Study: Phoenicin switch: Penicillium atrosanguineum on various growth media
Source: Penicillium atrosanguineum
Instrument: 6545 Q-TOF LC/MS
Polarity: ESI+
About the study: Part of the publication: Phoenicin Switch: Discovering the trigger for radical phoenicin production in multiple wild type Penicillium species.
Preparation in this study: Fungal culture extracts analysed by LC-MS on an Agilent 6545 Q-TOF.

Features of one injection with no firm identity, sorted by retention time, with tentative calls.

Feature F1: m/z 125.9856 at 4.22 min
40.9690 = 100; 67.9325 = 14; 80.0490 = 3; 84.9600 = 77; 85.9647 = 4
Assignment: Reads as inorganic or metal-containing ion. Confidence 0.65.

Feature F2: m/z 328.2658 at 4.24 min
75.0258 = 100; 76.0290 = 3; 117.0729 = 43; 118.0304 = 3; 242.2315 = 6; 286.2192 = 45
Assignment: Losses from the precursor: C3H6 to 286.2192. Candidate ion formulas, none certain: C19H38NOS+, score 0.38.

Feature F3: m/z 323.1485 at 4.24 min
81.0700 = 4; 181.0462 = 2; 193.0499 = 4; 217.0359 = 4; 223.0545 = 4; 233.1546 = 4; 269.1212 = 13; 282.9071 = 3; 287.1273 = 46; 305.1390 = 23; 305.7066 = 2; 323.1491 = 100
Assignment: Ion C17H23O6+, likely [M+H]+ of C17H22O6; structure open. Confidence 0.85.
Peak formulas, by exact mass: 81.0700 C6H9+; 193.0499 C10H9O4+; 287.1273 C17H19O4+ (loss of 2 H2O); 323.1491 precursor

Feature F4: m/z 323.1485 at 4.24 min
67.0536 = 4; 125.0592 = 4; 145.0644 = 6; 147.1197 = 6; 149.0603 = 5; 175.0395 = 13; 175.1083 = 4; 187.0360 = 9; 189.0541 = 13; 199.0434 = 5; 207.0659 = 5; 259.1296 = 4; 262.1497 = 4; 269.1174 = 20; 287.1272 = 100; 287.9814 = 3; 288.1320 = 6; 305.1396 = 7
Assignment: Ion C17H23O6+, likely [M+H]+ of C17H22O6; structure open. Confidence 0.88.
Peak formulas, by exact mass: 67.0536 C5H7+; 145.0644 C10H9O+; 149.0603 C9H9O2+; 175.0395 C10H7O3+; 189.0541 C11H9O3+; 269.1174 C17H17O3+ (loss of 3 H2O); 287.1272 C17H19O4+ (loss of 2 H2O)

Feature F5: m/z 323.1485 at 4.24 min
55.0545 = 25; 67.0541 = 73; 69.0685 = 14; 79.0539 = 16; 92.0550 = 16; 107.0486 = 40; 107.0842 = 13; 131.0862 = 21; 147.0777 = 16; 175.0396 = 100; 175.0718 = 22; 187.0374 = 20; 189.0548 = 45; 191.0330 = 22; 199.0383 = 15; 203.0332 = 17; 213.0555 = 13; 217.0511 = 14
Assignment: Ion C17H23O6+, likely [M+H]+ of C17H22O6; structure open. This scan alone may not settle the call. Confidence 0.86.
Peak formulas, by exact mass: 55.0545 C4H7+; 67.0541 C5H7+; 79.0539 C6H7+; 107.0486 C7H7O+; 131.0862 C10H11+; 175.0396 C10H7O3+; 189.0548 C11H9O3+; 191.0330 C10H7O4+

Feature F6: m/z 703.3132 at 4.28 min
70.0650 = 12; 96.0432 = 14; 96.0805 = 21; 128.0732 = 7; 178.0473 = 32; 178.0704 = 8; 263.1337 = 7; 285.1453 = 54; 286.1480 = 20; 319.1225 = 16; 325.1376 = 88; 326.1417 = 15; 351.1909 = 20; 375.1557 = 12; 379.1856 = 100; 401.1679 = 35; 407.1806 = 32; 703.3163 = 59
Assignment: Fragments with one fitting formula: 96.0805 C6H10N+, 70.0650 C4H8N+.

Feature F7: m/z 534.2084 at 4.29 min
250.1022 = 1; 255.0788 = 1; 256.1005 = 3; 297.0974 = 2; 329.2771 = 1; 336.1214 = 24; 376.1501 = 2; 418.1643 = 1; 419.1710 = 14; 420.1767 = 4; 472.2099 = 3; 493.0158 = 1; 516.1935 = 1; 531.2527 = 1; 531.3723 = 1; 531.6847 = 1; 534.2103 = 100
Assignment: Best ion formula, uncertain: C28H33NNaO8+. This scan alone may not settle the call.

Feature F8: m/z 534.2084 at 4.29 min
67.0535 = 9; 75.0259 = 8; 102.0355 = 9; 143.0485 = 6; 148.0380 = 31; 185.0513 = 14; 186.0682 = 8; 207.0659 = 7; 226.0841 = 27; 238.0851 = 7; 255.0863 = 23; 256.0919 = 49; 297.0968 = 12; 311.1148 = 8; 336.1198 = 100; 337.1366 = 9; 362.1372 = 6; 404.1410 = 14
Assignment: Ion C28H33NNaO8+, likely [M+Na]+ of C28H33NO8; structure open. This scan alone may not settle the call. Confidence 0.71.
Peak formulas, by exact mass: 67.0535 C5H7+; 143.0485 C10H7O+; 226.0841 C12H13NNaO2+; 238.0851 C15H12NO2+; 255.0863 C12H15O6+; 297.0968 C14H17O7+; 336.1198 C18H19NNaO4+; 362.1372 C22H20NO4+

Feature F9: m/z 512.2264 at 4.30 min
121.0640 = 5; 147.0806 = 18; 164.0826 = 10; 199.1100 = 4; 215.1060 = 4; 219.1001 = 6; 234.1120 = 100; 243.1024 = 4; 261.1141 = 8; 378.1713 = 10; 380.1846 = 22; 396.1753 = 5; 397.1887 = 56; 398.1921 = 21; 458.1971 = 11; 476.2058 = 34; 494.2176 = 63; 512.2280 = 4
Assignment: Ion C28H34NO8+, likely [M+H]+ of C28H33NO8; structure open. Confidence 0.74.
Peak formulas, by exact mass: 121.0640 C8H9O+; 147.0806 C10H11O+; 234.1120 C13H16NO3+; 380.1846 C23H26NO4+; 397.1887 C23H27NO5+•; 476.2058 C28H30NO6+ (loss of 2 H2O); 494.2176 C28H32NO7+ (loss of H2O); 512.2280 precursor
Chance of each structure for C28H33NO8 [M+H]+: Sorbicillamine B, CC=CC=CC(O)=C1C(O)=C(C)C(=O)C2(C)OC3(O)C(C)(O)C4=NC(C=CC)CC(=O)C4=C(O)C3(C)C12: 0.17; CC=CC=CC(=O)C1=C(N)C(C)(O)C2(O)OC3(C)C(=O)C(C)=C(O)C(=C(O)C=CC=CC)C3C2(C)C1=O: 0.04; not listed: 0.79

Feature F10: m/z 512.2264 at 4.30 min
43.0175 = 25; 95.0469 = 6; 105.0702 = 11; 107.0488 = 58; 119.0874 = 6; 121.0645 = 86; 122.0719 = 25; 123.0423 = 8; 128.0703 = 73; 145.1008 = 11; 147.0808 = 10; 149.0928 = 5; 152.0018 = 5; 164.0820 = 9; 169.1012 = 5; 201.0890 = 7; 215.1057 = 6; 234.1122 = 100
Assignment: Best ion formula, uncertain: C28H34NO8+. Confidence 0.57.
Peak formulas, by exact mass: 43.0175 C2H3O+; 105.0702 C8H9+; 107.0488 C7H7O+; 121.0645 C8H9O+; 122.0719 C8H10O+•; 128.0703 C6H10NO2+; 145.1008 C11H13+; 147.0808 C10H11O+; 169.1012 C13H13+; 215.1057 C14H15O2+; 234.1122 C13H16NO3+

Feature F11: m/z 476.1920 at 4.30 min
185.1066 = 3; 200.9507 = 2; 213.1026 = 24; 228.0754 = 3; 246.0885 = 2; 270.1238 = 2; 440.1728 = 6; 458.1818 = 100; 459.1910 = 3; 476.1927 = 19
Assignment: Ion C25H26N5O5+, likely [M+H]+ of C25H25N5O5; structure open. Likely class: Diazanaphthalenes. Confidence 0.88.
Peak formulas, by exact mass: 213.1026 C13H13N2O+; 458.1818 C25H24N5O4+ (loss of H2O); 476.1927 precursor
Chance of each structure for C25H25N5O5 [M+H]+: CC1(C)NC2N(C1=O)c1ccccc1C2(O)CC1C(=O)NC(C)(O)c2nc3ccccc3c(=O)n21 (in silico): 0.17; not listed: 0.83

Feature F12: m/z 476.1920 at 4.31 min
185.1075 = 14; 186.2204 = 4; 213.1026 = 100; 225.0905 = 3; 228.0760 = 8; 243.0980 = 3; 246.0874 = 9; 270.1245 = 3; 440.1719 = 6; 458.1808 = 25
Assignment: Ion C25H26N5O5+, likely [M+H]+ of C25H25N5O5; structure open. Confidence 0.89.
Peak formulas, by exact mass: 185.1075 C12H13N2+; 213.1026 C13H13N2O+; 228.0760 C12H10N3O2+; 246.0874 C12H12N3O3+; 440.1719 C25H22N5O3+ (loss of 2 H2O); 458.1808 C25H24N5O4+ (loss of H2O)

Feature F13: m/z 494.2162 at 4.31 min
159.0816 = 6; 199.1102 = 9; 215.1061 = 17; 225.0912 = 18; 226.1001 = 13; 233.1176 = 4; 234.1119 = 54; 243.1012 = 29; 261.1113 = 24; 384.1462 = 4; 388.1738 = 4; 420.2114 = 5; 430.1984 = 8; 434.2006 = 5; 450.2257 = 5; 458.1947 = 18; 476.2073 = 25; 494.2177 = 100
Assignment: Best ion formula, uncertain: C28H32NO7+. This scan alone may not settle the call. Confidence 0.79.
Peak formulas, by exact mass: 215.1061 C14H15O2+; 225.0912 C15H13O2+; 233.1176 C14H17O3+; 234.1119 C13H16NO3+; 243.1012 C15H15O3+; 261.1113 C15H17O4+; 388.1738 C21H26NO6+; 430.1984 C24H30O7+•; 450.2257 C27H32NO5+ (loss of CO2); 458.1947 C28H28NO5+ (loss of 2 H2O); 476.2073 C28H30NO6+ (loss of H2O); 494.2177 precursor
Chance of each structure for C28H31NO7 [M+H]+: CCOC(=O)C1=C(C)NC2=C(C(=O)CCC2)C1c1cc(C(C)(C)C)c2oc(=O)c(C(=O)OC)cc2c1: 0.07; CCOC(=O)C1=C(C)NC2=C(C(=O)CCC2)C1c1cc(C(C)CC)c2oc(=O)c(C(=O)OC)cc2c1: 0.06; not listed: 0.87

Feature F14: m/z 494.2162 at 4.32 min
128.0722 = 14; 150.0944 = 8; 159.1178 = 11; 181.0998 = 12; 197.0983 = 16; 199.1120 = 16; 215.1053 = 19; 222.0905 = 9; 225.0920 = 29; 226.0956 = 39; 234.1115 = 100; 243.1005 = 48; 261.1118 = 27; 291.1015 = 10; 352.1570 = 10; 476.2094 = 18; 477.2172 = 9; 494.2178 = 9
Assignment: Best ion formula, uncertain: C28H32NO7+. This scan alone may not settle the call. Confidence 0.79.
Peak formulas, by exact mass: 199.1120 C14H15O+; 222.0905 C15H12NO+; 234.1115 C13H16NO3+; 243.1005 C15H15O3+; 261.1118 C15H17O4+; 291.1015 C19H15O3+; 494.2178 precursor
Chance of each structure for C28H31NO7 [M+H]+: CCOC(=O)C1=C(C)NC2=C(C(=O)CCC2)C1c1cc(C(C)(C)C)c2oc(=O)c(C(=O)OC)cc2c1: 0.07; CCOC(=O)C1=C(C)NC2=C(C(=O)CCC2)C1c1cc(C(C)CC)c2oc(=O)c(C(=O)OC)cc2c1: 0.06; not listed: 0.87

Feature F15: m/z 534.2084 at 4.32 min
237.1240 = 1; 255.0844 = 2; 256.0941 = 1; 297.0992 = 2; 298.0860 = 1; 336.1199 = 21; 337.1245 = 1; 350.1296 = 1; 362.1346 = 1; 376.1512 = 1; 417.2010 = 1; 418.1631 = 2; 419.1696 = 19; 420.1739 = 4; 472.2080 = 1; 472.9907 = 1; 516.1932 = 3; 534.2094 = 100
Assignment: Ion C28H33NNaO8+, likely [M+Na]+ of C28H33NO8; structure open. This scan alone may not settle the call. Confidence 0.71.
Peak formulas, by exact mass: 237.1240 C15H18NaO+; 255.0844 C10H16NaO6+; 336.1199 C18H19NNaO4+; 376.1512 C21H23NNaO4+; 419.1696 C22H27O8+; 472.2080 C27H31NNaO5+ (loss of CH2O3); 534.2094 precursor

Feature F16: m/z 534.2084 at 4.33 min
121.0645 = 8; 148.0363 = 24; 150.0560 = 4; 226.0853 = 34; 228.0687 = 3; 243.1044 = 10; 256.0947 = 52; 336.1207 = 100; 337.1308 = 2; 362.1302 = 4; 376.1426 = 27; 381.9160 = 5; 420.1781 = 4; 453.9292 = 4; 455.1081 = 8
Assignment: Ion C28H33NNaO8+, likely [M+Na]+ of C28H33NO8; structure open. This scan alone may not settle the call. Confidence 0.71.
Peak formulas, by exact mass: 121.0645 C8H9O+; 148.0363 C6H7NNaO2+; 226.0853 C14H12NO2+; 243.1044 C18H13N+•; 256.0947 C13H15NNaO3+; 336.1207 C18H19NNaO4+

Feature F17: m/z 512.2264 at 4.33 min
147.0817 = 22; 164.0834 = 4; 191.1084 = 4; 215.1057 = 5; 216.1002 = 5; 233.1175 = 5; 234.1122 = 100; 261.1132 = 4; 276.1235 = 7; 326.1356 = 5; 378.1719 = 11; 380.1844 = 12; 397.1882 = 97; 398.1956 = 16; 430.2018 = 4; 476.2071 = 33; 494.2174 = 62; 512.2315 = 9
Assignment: Ion C28H34NO8+, likely [M+H]+ of C28H33NO8; structure open. Confidence 0.73.
Peak formulas, by exact mass: 215.1057 C14H15O2+; 233.1175 C14H17O3+; 234.1122 C13H16NO3+; 276.1235 C15H18NO4+; 380.1844 C23H26NO4+; 397.1882 C23H27NO5+•; 398.1956 C23H28NO5+; 476.2071 C28H30NO6+ (loss of 2 H2O); 494.2174 C28H32NO7+ (loss of H2O); 512.2315 precursor
Chance of each structure for C28H33NO8 [M+H]+: Sorbicillamine B, CC=CC=CC(O)=C1C(O)=C(C)C(=O)C2(C)OC3(O)C(C)(O)C4=NC(C=CC)CC(=O)C4=C(O)C3(C)C12: 0.17; CC=CC=CC(=O)C1=C(N)C(C)(O)C2(O)OC3(C)C(=O)C(C)=C(O)C(=C(O)C=CC=CC)C3C2(C)C1=O: 0.04; not listed: 0.79

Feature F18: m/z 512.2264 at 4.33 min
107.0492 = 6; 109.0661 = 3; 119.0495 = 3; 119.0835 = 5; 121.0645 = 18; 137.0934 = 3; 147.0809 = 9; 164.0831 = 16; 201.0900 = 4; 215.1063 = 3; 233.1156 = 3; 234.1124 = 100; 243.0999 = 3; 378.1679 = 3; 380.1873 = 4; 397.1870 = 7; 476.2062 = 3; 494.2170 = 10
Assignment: Best ion formula, uncertain: C28H34NO8+. Confidence 0.77.
Peak formulas, by exact mass: 107.0492 C7H7O+; 121.0645 C8H9O+; 147.0809 C10H11O+; 164.0831 C10H12O2+•; 201.0900 C13H13O2+; 234.1124 C13H16NO3+; 494.2170 C28H32NO7+ (loss of H2O)

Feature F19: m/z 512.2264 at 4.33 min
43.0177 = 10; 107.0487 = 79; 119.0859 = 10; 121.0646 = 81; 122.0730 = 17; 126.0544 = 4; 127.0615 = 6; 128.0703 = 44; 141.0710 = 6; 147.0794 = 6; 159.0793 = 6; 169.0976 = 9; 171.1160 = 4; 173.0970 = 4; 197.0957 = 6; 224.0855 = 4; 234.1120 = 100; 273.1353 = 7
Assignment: Best ion formula, uncertain: C28H34NO8+. Confidence 0.57.
Peak formulas, by exact mass: 43.0177 C2H3O+; 107.0487 C7H7O+; 119.0859 C9H11+; 121.0646 C8H9O+; 122.0730 C8H10O+•; 128.0703 C6H10NO2+; 147.0794 C10H11O+; 159.0793 C11H11O+; 197.0957 C14H13O+; 234.1120 C13H16NO3+

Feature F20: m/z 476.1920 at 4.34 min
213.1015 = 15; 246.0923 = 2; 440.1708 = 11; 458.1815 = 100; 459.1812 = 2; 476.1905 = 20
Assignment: Ion C25H26N5O5+, likely [M+H]+ of C25H25N5O5; structure open. Confidence 0.88.
Peak formulas, by exact mass: 213.1015 C13H13N2O+; 440.1708 C25H22N5O3+ (loss of 2 H2O); 458.1815 C25H24N5O4+ (loss of H2O); 476.1905 precursor
Chance of each structure for C25H25N5O5 [M+H]+: CC1(C)NC2N(C1=O)c1ccccc1C2(O)CC1C(=O)NC(C)(O)c2nc3ccccc3c(=O)n21 (in silico): 0.17; not listed: 0.83

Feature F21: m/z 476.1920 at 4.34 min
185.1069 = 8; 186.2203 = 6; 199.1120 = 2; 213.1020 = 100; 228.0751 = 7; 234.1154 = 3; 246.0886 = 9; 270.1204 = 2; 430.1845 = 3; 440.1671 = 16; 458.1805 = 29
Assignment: Ion C25H26N5O5+, likely [M+H]+ of C25H25N5O5; structure open. Likely class: Diazanaphthalenes. Confidence 0.88.
Peak formulas, by exact mass: 185.1069 C12H13N2+; 213.1020 C13H13N2O+; 458.1805 C25H24N5O4+ (loss of H2O)

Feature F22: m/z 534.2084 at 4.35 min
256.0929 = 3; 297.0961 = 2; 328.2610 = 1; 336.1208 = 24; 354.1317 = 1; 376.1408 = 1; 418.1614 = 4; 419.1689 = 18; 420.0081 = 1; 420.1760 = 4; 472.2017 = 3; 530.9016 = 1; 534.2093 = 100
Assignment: Ion C28H33NNaO8+, likely [M+Na]+ of C28H33NO8; structure open. Confidence 0.75.
Peak formulas, by exact mass: 256.0929 C12H16O6+•; 297.0961 C14H17O7+; 336.1208 C18H19NNaO4+; 418.1614 C23H25NNaO5+; 419.1689 C22H27O8+; 534.2093 precursor

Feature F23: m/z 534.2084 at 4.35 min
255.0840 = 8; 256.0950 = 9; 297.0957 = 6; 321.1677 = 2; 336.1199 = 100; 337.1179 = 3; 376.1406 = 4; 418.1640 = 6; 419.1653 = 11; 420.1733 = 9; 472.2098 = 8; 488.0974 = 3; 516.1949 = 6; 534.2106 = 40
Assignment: Ion C28H33NNaO8+, likely [M+Na]+ of C28H33NO8; structure open. This scan alone may not settle the call. Confidence 0.71.
Peak formulas, by exact mass: 255.0840 C10H16NaO6+; 297.0957 C14H17O7+; 336.1199 C18H19NNaO4+; 418.1640 C25H24NO5+; 472.2098 C27H31NNaO5+ (loss of CH2O3); 534.2106 precursor

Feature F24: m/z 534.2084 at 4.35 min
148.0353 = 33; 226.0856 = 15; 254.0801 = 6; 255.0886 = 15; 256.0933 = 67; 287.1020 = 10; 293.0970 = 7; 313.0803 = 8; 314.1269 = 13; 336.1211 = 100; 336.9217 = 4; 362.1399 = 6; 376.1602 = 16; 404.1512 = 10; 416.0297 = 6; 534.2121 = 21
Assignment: Best ion formula, uncertain: C28H33NNaO8+. This scan alone may not settle the call.

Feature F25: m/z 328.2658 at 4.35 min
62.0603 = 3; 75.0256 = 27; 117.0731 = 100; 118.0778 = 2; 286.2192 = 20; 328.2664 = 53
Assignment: Losses from the precursor: C3H6 to 286.2192. Candidate ion formulas, none certain: C19H38NOS+, score 0.84. The first would be C19H37NOS as [M+H]+. Assuming C19H38NOS+: assigned ions: 286.2192 C16H32NOS+, 117.0731 C6H13S+, 75.0256 C3H7S+.
